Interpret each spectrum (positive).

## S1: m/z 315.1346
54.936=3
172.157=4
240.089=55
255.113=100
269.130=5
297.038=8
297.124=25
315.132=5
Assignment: Precursor loses H2O to 297.124, C2H4O2 to 255.113. Retention time: 39.4 min.

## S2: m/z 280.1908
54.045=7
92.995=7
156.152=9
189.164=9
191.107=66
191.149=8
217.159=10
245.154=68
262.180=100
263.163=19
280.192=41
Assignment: Precursor loses NH3 to 263.163, H2O to 262.180, H2O + NH3 to 245.154. Retention time: 39.5 min.

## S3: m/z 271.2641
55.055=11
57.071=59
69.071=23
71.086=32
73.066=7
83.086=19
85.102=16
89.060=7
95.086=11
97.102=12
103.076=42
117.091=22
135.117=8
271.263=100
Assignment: Small ions: 117.091 C6H13O2+, 103.076 C5H11O2+, 97.102 C7H13+, 89.060 C4H9O2+, 85.102 C6H13+, 83.086 C6H11+, 73.066 C4H9O+, 71.086 C5H11+. Retention time: 40.0 min.

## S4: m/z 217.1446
69.071=35 (C5H9+ (C6H12O4 lost))
81.071=11 (C6H9+ (C5H12O4 lost))
93.071=11 (C7H9+ (C4H12O4 lost))
95.086=13 (C7H11+ (C4H10O4 lost))
97.065=24 (C6H9O+ (C5H12O3 lost))
107.086=16 (C8H11+ (C3H10O4 lost))
109.102=7 (C8H13+ (C3H8O4 lost))
111.117=12 (C8H15+ (C3H6O4 lost))
121.102=7 (C9H13+ (C2H8O4 lost))
135.117=100 (C10H15+ (CH6O4 lost))
145.101=8 (C11H13+ (H8O4 lost))
153.127=70 (C10H17O+ (CH2O2 + H2O lost))
163.111=10
217.144=42 (C11H21O4+ (precursor))
Assignment: Likely Undecanedioic acid, O=C(O)CCCCCCCCCC(=O)O (C11H20O4, [M+H]+). Retention time: 40.4 min.
Chance of each structure for C11H20O4 [M+H]+: 0.86 Undecanedioic acid, O=C(O)CCCCCCCCCC(=O)O | 0.14 other

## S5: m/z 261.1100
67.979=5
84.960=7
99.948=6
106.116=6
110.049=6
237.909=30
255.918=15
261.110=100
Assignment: Reads as inorganic or metal-containing ion. Retention time: 41.0 min.

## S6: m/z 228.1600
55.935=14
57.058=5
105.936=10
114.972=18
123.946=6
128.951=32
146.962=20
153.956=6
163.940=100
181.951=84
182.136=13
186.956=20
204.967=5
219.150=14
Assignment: Reads as inorganic or metal-containing ion. Retention time: 42.5 min.

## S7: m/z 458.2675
135.056=22 (C7H7N2O+)
161.072=7 (C9H9N2O+)
175.087=11 (C10H11N2O+)
177.066=83 (C9H9N2O2+)
187.051=7 (C10H7N2O2+)
215.046=6 (C11H7N2O3+)
264.196=65
380.234=8
390.221=17 (C24H28N3O2+ (CH8O3 lost))
398.247=6 (C23H32N3O3+ (C2H4O2 lost))
408.228=100
426.241=24 (C24H32N3O4+ (CH4O lost))
440.256=7 (C25H34N3O4+ (H2O lost))
458.265=8 (C25H36N3O5+ (precursor))
Assignment: Ion formula probably C25H36N3O5+. Retention time: 42.9 min.

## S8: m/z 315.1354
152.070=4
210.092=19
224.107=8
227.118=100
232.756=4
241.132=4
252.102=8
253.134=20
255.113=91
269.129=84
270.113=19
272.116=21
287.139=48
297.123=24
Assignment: Ion formula probably C17H19N2O4+. This scan alone may not settle the call. Retention time: 43.0 min.

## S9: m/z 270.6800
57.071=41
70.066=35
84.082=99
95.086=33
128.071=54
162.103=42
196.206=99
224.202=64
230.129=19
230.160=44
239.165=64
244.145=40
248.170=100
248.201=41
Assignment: Small ions: 70.066 C4H8N+. Commonly read as 70.066 (proline immonium), though other structures fit. Retention time: 43.0 min.

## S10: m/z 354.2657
68.074=2
73.970=1
77.031=1
104.071=12 (C4H10NO2+)
122.082=100 (C4H12NO3+)
149.096=2
163.112=7 (C11H15O+ (C9H21NO3 lost))
190.123=2
191.126=3
192.108=2
233.190=10
Assignment: Ion C20H36NO4+, likely [M+H]+ of C20H35NO4; structure open. Retention time: 43.7 min.
Chance of each structure for C20H35NO4 [M+H]+: 0.12 CCCCCCCCCc1ccc(O)c(CNC(CO)(CO)CO)c1 (in silico) | 0.88 other

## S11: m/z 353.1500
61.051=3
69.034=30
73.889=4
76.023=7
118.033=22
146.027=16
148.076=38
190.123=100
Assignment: Ion formula probably C18H22N2NaO4+. This ion alone may not settle the call. Retention time: 43.7 min.

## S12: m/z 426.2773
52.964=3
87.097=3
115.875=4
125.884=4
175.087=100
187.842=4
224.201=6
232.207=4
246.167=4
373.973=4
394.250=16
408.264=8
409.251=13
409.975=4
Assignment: The ion is C25H36N3O3+. This scan alone may not settle the call. Retention time: 43.8 min.

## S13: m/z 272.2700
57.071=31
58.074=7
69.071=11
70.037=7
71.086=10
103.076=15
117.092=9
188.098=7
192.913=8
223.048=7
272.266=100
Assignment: Small ions: 71.086 C5H11+, 69.071 C5H9+. Retention time: 43.9 min.

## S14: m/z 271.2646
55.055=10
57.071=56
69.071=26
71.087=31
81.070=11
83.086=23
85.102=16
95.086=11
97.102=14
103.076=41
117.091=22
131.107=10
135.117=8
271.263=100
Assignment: Small ions: 117.091 C6H13O2+, 103.076 C5H11O2+, 97.102 C7H13+, 85.102 C6H13+, 83.086 C6H11+, 69.071 C5H9+. Retention time: 44.4 min.

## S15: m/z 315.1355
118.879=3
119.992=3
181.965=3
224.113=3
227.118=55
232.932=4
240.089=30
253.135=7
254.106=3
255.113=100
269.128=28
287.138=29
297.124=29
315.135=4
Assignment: Ion formula probably C17H19N2O4+. The call may need more than this one scan. Retention time: 44.5 min.

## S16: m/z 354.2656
53.970=1
104.071=13 (C4H10NO2+)
122.082=100 (C4H12NO3+)
149.097=8 (C10H13O+)
215.746=2
233.191=10 (C16H25O+ (C4H11NO3 lost))
260.872=2
285.183=2
Assignment: Ion C20H36NO4+, likely [M+H]+ of C20H35NO4; structure open. Retention time: 44.8 min.
Chance of each structure for C20H35NO4 [M+H]+: 0.12 CCCCCCCCCc1ccc(O)c(CNC(CO)(CO)CO)c1 (in silico) | 0.88 other

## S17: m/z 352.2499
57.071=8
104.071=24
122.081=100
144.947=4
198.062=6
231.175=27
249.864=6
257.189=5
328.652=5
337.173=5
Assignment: Tentative formulas, best first: C20H34NO4+ (score 0.73, explains 41%). Under C20H34NO4+: peaks explained: 231.175 C16H23O+, 122.081 C4H12NO3+, 104.071 C4H10NO2+, 57.071 C4H9+. Retention time: 45.0 min.

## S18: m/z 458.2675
68.050=4 (C4H6N+)
135.056=3
167.082=100 (C8H11N2O2+)
177.066=12 (C9H9N2O2+)
207.077=18 (C10H11N2O3+)
207.094=3
234.186=9 (C15H24NO+)
249.184=3
264.197=4
292.190=4
322.188=3
408.228=4
409.211=4
410.938=3
Assignment: Ion formula probably C25H36N3O5+. The call may need more than this one scan. Retention time: 45.7 min.

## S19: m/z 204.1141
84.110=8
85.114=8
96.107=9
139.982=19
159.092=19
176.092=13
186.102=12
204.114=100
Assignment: Ion formula probably C11H14N3O+. Retention time: 46.0 min.

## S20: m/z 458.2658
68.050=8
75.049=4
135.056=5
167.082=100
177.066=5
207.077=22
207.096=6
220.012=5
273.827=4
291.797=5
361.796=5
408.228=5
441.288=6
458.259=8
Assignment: Small ions: 135.056 C7H7N2O+, 68.050 C4H6N+. Retention time: 46.0 min.

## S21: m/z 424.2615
79.056=4 (C6H7+)
177.066=28 (C9H9N2O2+)
189.066=21 (C10H9N2O2+)
216.146=4
258.841=4
364.241=9 (C23H30N3O+ (C2H4O2 lost))
366.027=4
378.253=6
379.237=7
392.234=17 (C24H30N3O2+ (CH4O lost))
396.265=15
406.249=18
407.234=7 (C25H31N2O3+ (NH3 lost))
424.260=100 (C25H34N3O3+ (precursor))
Assignment: Ion C25H34N3O3+, likely [M+H]+ of C25H33N3O3; structure open. Retention time: 46.1 min.

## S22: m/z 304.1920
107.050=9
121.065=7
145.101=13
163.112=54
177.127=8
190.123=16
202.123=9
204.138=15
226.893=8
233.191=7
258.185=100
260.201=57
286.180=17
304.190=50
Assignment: Small ions: 121.065 C8H9O+, 107.050 C7H7O+. Retention time: 46.4 min.

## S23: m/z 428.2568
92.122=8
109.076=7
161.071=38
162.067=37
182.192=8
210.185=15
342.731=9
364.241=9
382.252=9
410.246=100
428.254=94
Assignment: Precursor loses H2O to 410.246. Small ions: 109.076 C6H9N2+. Retention time: 46.8 min.

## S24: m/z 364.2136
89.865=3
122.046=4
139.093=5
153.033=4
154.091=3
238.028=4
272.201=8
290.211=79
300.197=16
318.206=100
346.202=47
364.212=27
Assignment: Ion C20H30NO5+, likely [M+H]+ of C20H29NO5; structure open. Retention time: 46.8 min.

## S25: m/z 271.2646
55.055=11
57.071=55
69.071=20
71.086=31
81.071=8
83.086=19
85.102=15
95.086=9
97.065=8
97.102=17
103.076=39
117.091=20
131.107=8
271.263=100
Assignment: Small ions: 117.091 C6H13O2+, 103.076 C5H11O2+, 97.102 C7H13+, 85.102 C6H13+, 83.086 C6H11+, 71.086 C5H11+, 69.071 C5H9+. Retention time: 47.1 min.

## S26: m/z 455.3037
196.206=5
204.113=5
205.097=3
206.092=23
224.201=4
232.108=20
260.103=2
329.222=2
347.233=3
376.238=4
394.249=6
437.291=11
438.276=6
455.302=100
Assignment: The ion is C26H39N4O3+. This scan alone may not settle the call. Retention time: 47.7 min.

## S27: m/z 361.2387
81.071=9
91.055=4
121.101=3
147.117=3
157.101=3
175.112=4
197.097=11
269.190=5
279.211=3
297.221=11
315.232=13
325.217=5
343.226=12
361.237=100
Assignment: Precursor loses CH2O2 to 315.232. Small ions: 147.117 C11H15+, 121.101 C9H13+, 91.055 C7H7+, 81.071 C6H9+. Commonly read as 91.055 (benzyl or tropylium), though other structures fit. Retention time: 47.8 min.

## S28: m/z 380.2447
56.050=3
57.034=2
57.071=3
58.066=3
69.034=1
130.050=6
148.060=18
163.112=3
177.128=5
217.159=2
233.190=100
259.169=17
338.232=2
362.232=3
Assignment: Ion C21H34NO5+, likely [M+H]+ of C21H33NO5; structure open. Retention time: 47.9 min.

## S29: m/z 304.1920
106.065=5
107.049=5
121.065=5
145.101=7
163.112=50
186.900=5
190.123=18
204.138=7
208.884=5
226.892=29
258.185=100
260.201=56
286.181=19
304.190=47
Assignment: Precursor loses H2O to 286.181. Small ions: 121.065 C8H9O+, 107.049 C7H7O+. Retention time: 48.4 min.

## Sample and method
Organism: Streptomyces coelicolor
Acquired on: Diones UltiMate 3000
Preparation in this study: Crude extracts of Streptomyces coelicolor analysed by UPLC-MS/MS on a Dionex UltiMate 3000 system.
Project: Streptomyces data August 2019
Repository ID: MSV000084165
